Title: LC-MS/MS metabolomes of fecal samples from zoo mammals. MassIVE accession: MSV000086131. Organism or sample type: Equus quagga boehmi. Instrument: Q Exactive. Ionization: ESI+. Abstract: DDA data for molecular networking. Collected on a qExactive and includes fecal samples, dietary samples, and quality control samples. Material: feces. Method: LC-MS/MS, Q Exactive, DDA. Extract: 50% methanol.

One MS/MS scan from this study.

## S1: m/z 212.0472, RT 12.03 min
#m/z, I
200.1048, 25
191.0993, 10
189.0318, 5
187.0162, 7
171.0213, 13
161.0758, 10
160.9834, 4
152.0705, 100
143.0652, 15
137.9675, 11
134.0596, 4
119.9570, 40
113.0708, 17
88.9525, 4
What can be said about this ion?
Reads as iron adduct ion (FeC7H14N3O+). A better scan would help confirm this. Confidence 0.92.
